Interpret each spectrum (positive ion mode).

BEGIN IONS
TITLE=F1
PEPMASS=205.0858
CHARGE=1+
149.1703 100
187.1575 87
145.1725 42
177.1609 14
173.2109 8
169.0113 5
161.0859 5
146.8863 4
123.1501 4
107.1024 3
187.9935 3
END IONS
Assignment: Best ion formula, uncertain: C12H13O3+. This scan alone may not settle the call. Much of the strong signal is not assigned to this ion. RT = 104 s

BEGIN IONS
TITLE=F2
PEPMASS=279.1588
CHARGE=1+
149.0233 100 C8H5O3+
229.9232 5
220.9703 3
END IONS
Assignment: C16H23O4+; most likely C16H22O4 as [M+H]+. No structure assigned. This scan alone may not settle the call. Estimated probability 0.79. RT = 121 s.
Ranked candidates for C16H22O4 [M+H]+: 12% Dibutyl phthalate, CCCCOC(=O)c1ccccc1C(=O)OCCCC | 3% Octyl hydrogen phthalate, CCCCCCCCOC(=O)c1ccccc1C(=O)O | 85% not listed

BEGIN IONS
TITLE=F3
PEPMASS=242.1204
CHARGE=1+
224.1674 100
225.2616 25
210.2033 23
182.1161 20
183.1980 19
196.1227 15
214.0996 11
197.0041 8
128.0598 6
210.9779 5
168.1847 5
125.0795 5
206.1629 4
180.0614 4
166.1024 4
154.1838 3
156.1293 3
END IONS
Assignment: Best ion formula, uncertain: C12H20NO2S+. This scan alone may not settle the call. Much of the strong signal is not assigned to this ion. RT = 140 s

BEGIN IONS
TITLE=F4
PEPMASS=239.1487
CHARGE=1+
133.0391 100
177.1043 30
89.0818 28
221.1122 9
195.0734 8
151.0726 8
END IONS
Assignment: Composition C10H23O6+; not identified further. This scan alone may not settle the call. Much of the strong signal is not assigned to this ion. RT = 142 s

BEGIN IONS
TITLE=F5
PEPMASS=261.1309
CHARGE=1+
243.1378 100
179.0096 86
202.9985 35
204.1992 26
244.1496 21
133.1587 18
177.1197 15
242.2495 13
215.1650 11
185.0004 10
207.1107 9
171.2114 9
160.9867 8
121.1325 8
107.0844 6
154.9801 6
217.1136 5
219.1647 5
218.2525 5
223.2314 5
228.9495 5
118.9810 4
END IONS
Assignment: Composition C10H22NaO6+; not identified further. This ion alone may not settle the call. Much of the strong signal is not assigned to this ion. RT = 150 s

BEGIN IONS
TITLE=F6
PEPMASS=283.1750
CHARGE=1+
177.1110 100 C8H17O4+ from *CCOCCOCCOCCO
133.0655 88 C9H9O+
89.0539 62
265.1223 25
195.1552 20
239.1242 15
221.0460 10
END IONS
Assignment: [M+H]+ of C12H26O7, probably Hexaethylene glycol, OCCOCCOCCOCCOCCOCCO. This scan alone may not settle the call. Estimated probability 0.89. RT = 152 s.
Ranked candidates for C12H26O7 [M+H]+: 89% Hexaethylene glycol, OCCOCCOCCOCCOCCOCCO | 11% not listed

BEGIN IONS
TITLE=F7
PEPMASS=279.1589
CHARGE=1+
149.0233 100 C8H5O3+
220.9702 5
END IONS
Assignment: C16H23O4+; most likely C16H22O4 as [M+H]+. No structure assigned. Estimated probability 0.97. RT = 154 s.
Ranked candidates for C16H22O4 [M+H]+: 30% Dibutyl phthalate, CCCCOC(=O)c1ccccc1C(=O)OCCCC | 11% Diisobutyl phthalate, CC(C)COC(=O)c1ccccc1C(=O)OCC(C)C | 7% MEHP, CCCCC(CC)COC(=O)c1ccccc1C(=O)O | 5% Octyl hydrogen phthalate, CCCCCCCCOC(=O)c1ccccc1C(=O)O | 47% not listed

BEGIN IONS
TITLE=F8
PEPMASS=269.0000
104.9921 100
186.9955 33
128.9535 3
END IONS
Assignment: Likely salt cluster ion: C6H9O6Na4+. This scan alone may not settle the call. Estimated probability 0.90. RT = 157 s

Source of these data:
Mass spectrometer: LTQ Velos ETD
Run type: blank
Method: LC-MS/MS lipidomics, positive mode
Dataset: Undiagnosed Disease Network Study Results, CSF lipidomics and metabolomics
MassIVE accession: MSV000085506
